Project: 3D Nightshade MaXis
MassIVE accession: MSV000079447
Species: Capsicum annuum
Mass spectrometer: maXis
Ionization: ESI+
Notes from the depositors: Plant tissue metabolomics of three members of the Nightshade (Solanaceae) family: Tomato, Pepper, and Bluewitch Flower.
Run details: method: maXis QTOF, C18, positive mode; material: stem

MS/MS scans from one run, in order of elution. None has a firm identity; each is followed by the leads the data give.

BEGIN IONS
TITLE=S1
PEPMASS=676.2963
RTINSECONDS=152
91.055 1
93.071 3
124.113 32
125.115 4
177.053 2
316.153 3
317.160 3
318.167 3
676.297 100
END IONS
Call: Small ions: 93.071 C7H9+.

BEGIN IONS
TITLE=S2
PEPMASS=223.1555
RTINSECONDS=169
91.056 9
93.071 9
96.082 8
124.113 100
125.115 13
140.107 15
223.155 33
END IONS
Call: Small ions: 96.082 C6H10N+. Ranked ion formulas (unconfirmed): C11H19N4O+, score 0.49.

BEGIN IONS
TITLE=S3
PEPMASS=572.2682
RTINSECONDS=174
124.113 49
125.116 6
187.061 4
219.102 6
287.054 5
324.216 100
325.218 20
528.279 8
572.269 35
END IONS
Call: Ranked ion formulas (unconfirmed): C27H42NO12+, score 0.34.

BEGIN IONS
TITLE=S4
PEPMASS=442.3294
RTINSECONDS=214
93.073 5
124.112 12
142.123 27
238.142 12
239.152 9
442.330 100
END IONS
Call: Best ion formula, uncertain: C28H44NO3+.
Fragment ions: 142.123 = C8H16NO+; 238.142 = C13H20NO3+; 442.330 = C28H44NO3+ precursor
